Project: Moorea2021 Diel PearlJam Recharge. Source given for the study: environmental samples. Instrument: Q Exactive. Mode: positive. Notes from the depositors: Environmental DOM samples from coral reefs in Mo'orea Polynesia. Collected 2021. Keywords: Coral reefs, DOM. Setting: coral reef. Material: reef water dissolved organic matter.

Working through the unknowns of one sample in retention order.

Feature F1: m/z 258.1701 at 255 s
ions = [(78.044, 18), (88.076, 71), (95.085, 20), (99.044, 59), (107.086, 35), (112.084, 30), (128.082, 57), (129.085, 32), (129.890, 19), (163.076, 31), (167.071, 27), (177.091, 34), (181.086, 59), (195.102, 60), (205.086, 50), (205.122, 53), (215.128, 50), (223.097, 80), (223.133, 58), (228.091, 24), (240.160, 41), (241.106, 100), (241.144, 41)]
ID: Ion formula probably C13H24NO4+.
Peak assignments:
- 88.076: C4H10NO+
- 95.085: C7H11+
- 99.044: C5H7O2+
- 107.086: C8H11+
- 163.076: C10H11O2+
- 177.091: C11H13O2+
- 181.086: C10H13O3+
- 195.102: C11H15O3+
- 205.122: C13H17O2+
- 215.128: C11H19O4+
- 223.133: C13H19O3+
- 240.160: C13H22NO3+
- 241.144: C13H21O4+

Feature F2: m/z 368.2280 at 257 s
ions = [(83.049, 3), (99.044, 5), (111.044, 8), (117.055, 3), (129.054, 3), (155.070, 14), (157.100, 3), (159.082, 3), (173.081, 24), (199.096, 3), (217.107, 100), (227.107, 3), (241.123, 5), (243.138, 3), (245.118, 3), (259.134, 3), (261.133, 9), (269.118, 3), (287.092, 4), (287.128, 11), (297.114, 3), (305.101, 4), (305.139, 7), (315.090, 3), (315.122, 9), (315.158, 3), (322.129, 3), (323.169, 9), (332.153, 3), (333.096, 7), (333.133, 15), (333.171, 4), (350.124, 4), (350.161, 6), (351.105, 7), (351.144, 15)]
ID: Ion formula C16H34NO8+; adduct and structure open. Some main peaks are unassigned, so the spectrum may be mixed.

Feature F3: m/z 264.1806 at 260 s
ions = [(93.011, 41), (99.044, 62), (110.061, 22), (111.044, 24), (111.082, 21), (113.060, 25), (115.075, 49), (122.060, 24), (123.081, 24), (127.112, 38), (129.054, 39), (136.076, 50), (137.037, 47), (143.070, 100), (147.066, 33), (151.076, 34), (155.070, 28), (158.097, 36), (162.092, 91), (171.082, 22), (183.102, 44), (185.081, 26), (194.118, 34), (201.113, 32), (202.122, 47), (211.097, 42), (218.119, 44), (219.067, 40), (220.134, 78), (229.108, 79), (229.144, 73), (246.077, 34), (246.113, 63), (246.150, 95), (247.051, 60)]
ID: Ion formula C12H26NO5+; adduct and structure open. A better scan would help confirm this.

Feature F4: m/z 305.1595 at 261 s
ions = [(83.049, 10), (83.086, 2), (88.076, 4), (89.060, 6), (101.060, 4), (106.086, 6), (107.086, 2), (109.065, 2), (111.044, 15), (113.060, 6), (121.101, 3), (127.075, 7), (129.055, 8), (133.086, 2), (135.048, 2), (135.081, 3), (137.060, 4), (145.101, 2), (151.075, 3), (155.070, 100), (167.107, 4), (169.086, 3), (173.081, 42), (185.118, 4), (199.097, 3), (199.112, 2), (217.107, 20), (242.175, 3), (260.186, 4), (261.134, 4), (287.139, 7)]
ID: Ion C14H25O7+, likely [M+H]+ of C14H24O7; structure open.
Peak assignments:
- 83.049: C5H7O+
- 89.060: C4H9O2+
- 101.060: C5H9O2+
- 111.044: C6H7O2+
- 113.060: C6H9O2+
- 127.075: C7H11O2+
- 129.055: C6H9O3+
- 155.070: C8H11O3+
- 173.081: C8H13O4+
- 217.107: C10H17O5+
- 261.134: C12H21O6+
Possible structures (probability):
- 1,4,7,10,13-pentaoxacyclononadecane-14,19-dione, O=C1CCCCC(=O)OCCOCCOCCOCCO1 as [M+H]+ 0.20
- bis[2-(2-hydroxyethoxy)ethyl] hexanedioate, O=C(CCCCC(=O)OCCOCCO)OCCOCCO as [M+H-H2O]+ 0.08
- none of these 0.72

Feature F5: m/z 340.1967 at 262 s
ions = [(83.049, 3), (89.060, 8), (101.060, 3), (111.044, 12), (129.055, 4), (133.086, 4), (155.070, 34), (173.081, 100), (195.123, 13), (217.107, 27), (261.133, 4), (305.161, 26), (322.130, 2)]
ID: Tentatively O=C(O)CCCCC(=O)OCCOCCOCCOCCO or a related isomer (C14H26O8, [M+NH4]+).
Peak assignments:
- 89.060: C4H9O2+
- 111.044: C6H7O2+
- 129.055: C6H9O3+
- 133.086: C6H13O3+
- 155.070: C8H11O3+
- 173.081: C8H13O4+
- 195.123: C8H19O5+
- 305.161: C14H25O7+
Possible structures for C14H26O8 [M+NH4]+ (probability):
- O=C(O)CCCCC(=O)OCCOCCOCCOCCO 0.27
- bis[2-(2-hydroxyethoxy)ethyl] hexanedioate, O=C(CCCCC(=O)OCCOCCO)OCCOCCO 0.06
- none of these 0.67

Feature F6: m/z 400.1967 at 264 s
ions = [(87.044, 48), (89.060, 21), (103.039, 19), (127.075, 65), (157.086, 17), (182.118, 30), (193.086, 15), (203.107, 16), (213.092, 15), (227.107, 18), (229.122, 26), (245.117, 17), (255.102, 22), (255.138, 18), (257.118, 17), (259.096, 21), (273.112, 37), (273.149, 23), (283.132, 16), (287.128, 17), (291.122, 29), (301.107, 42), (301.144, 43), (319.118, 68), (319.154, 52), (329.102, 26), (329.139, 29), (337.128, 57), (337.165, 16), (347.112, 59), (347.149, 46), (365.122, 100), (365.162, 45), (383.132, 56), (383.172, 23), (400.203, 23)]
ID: Ion formula C19H30NO8+; adduct and structure open.
Peak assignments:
- 87.044: C4H7O2+
- 89.060: C4H9O2+
- 103.039: C4H7O3+
- 127.075: C7H11O2+
- 157.086: C8H13O3+
- 182.118: C10H16NO2+
- 193.086: C11H13O3+
- 203.107: C13H15O2+
- 213.092: C14H13O2+
- 255.102: C16H15O3+
- 255.138: C17H19O2+
- 257.118: C16H17O3+
- 273.112: C16H17O4+
- 273.149: C17H21O3+
- 283.132: C18H19O3+
- 287.128: C17H19O4+
- 291.122: C16H19O5+
- 301.107: C17H17O5+
- 301.144: C18H21O4+
- 319.118: C17H19O6+
- 319.154: C18H23O5+
- 329.139: C19H21O5+
- 337.128: C17H21O7+
- 337.165: C18H25O6+
- 347.149: C19H23O6+

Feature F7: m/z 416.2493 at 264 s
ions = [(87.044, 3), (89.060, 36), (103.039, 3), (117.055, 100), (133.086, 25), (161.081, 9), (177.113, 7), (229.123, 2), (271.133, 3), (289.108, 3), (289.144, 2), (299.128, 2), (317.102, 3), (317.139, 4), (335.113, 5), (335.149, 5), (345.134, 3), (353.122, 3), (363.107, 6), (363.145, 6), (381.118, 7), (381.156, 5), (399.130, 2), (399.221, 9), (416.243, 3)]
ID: Tentatively COC(=O)COCCOCCOCCOCCOCCOCCOCCO or a related isomer (C17H34O10, [M+NH4]+). Class: Carboxylic acids and derivatives.
Peak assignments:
- 89.060: C4H9O2+
- 117.055: C5H9O3+
- 133.086: C6H13O3+
- 161.081: C7H13O4+
- 177.113: C8H17O4+
Possible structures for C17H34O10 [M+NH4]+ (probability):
- COC(=O)COCCOCCOCCOCCOCCOCCOCCO 0.38
- none of these 0.62

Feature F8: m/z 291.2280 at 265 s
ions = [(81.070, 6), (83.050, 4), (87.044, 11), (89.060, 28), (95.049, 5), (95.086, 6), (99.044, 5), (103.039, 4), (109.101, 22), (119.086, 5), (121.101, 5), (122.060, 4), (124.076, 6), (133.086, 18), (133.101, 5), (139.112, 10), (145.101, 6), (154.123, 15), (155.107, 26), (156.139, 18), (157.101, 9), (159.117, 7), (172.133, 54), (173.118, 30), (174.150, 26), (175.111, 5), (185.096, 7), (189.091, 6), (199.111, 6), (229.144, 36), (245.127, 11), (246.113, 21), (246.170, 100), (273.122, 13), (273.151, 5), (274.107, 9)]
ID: Ion C14H31N2O4+, likely [M+NH4]+ of C14H27NO4; structure open.
Peak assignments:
- 81.070: C6H9+
- 83.050: C5H7O+
- 87.044: C4H7O2+
- 95.049: C6H7O+
- 95.086: C7H11+
- 99.044: C5H7O2+
- 103.039: C4H7O3+
- 109.101: C8H13+
- 119.086: C9H11+
- 121.101: C9H13+
- 122.060: C7H8NO+
- 124.076: C7H10NO+
- 133.101: C10H13+
- 139.112: C9H15O+
- 145.101: C11H13+
- 154.123: C9H16NO+
- 155.107: C9H15O2+
- 156.139: C9H18NO+
- 157.101: C12H13+
- 159.117: C12H15+
- 172.133: C9H18NO2+
- 173.118: C9H17O3+
- 174.150: C9H20NO2+
- 246.170: C12H24NO4+

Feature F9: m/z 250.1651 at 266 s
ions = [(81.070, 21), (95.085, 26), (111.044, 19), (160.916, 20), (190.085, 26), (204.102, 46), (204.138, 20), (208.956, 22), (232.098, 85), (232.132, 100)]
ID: Ion formula probably C11H24NO5+. Another ion of the same compound would help confirm this.

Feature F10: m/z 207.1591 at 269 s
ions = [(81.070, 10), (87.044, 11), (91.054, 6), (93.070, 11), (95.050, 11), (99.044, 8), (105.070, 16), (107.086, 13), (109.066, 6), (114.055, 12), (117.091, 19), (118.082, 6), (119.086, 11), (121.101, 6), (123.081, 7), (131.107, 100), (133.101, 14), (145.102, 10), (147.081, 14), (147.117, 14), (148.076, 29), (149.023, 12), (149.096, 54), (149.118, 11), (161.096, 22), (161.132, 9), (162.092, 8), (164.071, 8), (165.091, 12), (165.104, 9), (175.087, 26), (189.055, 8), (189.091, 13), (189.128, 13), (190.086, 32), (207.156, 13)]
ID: Ion C10H23O4+, likely [M+H]+ of C10H22O4; structure open.

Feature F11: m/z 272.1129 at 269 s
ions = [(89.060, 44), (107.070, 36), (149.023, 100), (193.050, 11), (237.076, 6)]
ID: [M+NH4]+ of C12H14O6; best candidate, uncertain: 2-[2-(2-hydroxyethoxy)ethoxycarbonyl]benzoic acid, O=C(O)c1ccccc1C(=O)OCCOCCO. Class: Benzene and substituted derivatives.
Peak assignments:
- 89.060: C4H9O2+
- 107.070: C4H11O3+
- 149.023: C8H5O3+
- 193.050: C10H9O4+
- 237.076: C12H13O5+
Possible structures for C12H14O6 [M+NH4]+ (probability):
- 2-[2-(2-hydroxyethoxy)ethoxycarbonyl]benzoic acid, O=C(O)c1ccccc1C(=O)OCCOCCO 0.65
- none of these 0.35

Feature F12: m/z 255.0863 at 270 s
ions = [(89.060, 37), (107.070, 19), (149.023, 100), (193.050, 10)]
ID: [M+H]+ of C12H14O6; best candidate, uncertain: 2-[2-(2-hydroxyethoxy)ethoxycarbonyl]benzoic acid, O=C(O)c1ccccc1C(=O)OCCOCCO. Class: Benzene and substituted derivatives.
Peak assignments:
- 89.060: C4H9O2+
- 107.070: C4H11O3+
- 149.023: C8H5O3+
- 193.050: C10H9O4+
Possible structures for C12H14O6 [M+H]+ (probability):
- 2-[2-(2-hydroxyethoxy)ethoxycarbonyl]benzoic acid, O=C(O)c1ccccc1C(=O)OCCOCCO 0.57
- bis(2-hydroxyethyl) benzene-1,2-dicarboxylate, O=C(OCCO)c1ccccc1C(=O)OCCO 0.05
- none of these 0.38

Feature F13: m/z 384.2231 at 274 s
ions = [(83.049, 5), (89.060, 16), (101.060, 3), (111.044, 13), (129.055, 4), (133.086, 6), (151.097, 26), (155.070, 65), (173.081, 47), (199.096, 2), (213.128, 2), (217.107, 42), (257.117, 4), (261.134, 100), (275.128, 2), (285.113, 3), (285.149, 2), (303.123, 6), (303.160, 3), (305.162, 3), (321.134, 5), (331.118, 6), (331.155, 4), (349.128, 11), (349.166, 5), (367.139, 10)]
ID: Ion C16H34NO9+, likely [M+NH4]+ of C16H30O9; structure open.
Peak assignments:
- 83.049: C5H7O+
- 89.060: C4H9O2+
- 111.044: C6H7O2+
- 129.055: C6H9O3+
- 133.086: C6H13O3+
- 151.097: C6H15O4+
- 155.070: C8H11O3+
- 173.081: C8H13O4+

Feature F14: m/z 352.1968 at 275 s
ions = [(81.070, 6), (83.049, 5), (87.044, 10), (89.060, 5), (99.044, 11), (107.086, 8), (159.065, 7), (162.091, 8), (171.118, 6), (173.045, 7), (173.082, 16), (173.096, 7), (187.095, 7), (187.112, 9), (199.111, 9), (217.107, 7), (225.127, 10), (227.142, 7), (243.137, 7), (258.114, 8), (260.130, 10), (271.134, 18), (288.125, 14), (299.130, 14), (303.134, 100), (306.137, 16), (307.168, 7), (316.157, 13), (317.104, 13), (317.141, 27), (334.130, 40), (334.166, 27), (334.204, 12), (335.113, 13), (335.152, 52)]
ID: Low-mass fragments fit 107.086 C8H11+, 99.044 C5H7O2+, 89.060 C4H9O2+, 87.044 C4H7O2+, 83.049 C5H7O+, 81.070 C6H9+. No formula scored well. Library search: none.

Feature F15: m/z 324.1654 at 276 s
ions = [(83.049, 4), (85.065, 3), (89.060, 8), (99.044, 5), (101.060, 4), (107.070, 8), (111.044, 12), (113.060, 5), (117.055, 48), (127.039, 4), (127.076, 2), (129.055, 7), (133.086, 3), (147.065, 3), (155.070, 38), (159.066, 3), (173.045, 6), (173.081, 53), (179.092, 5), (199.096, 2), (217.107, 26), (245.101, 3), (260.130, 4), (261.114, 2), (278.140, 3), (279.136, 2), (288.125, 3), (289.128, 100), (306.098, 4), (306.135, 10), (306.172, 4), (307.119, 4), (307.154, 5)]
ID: Tentatively 6-[2-[2-(2-carboxyethoxy)ethoxy]ethoxy]-6-oxohexanoic acid, O=C(O)CCCCC(=O)OCCOCCOCCC(=O)O or a related isomer (C13H22O8, [M+NH4]+).
Peak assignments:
- 83.049: C5H7O+
- 89.060: C4H9O2+
- 99.044: C5H7O2+
- 101.060: C5H9O2+
- 107.070: C4H11O3+
- 111.044: C6H7O2+
- 113.060: C6H9O2+
- 117.055: C5H9O3+
- 127.039: C6H7O3+
- 129.055: C6H9O3+
- 155.070: C8H11O3+
- 173.045: C7H9O5+
- 173.081: C8H13O4+
- 179.092: C7H15O5+
- 217.107: C10H17O5+
- 289.128: C13H21O7+

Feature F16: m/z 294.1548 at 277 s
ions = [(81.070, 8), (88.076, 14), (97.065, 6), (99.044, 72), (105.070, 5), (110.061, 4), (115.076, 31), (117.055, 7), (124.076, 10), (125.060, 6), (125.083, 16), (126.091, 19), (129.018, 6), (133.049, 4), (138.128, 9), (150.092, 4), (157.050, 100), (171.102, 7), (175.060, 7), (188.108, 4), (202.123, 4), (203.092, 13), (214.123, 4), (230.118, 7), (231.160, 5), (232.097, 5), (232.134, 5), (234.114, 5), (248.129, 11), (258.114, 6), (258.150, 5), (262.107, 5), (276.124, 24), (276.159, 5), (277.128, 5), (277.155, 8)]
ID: Ion C12H24NO7+, likely [M+NH4]+ of C12H20O7; structure open.
Peak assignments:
- 81.070: C6H9+
- 97.065: C6H9O+
- 99.044: C5H7O2+
- 105.070: C8H9+
- 115.076: C6H11O2+
- 117.055: C5H9O3+
- 125.060: C7H9O2+
- 129.018: C5H5O4+
- 133.049: C5H9O4+
- 150.092: C9H12NO+
- 157.050: C7H9O4+
- 171.102: C9H15O3+
- 175.060: C7H11O5+
- 203.092: C9H15O5+
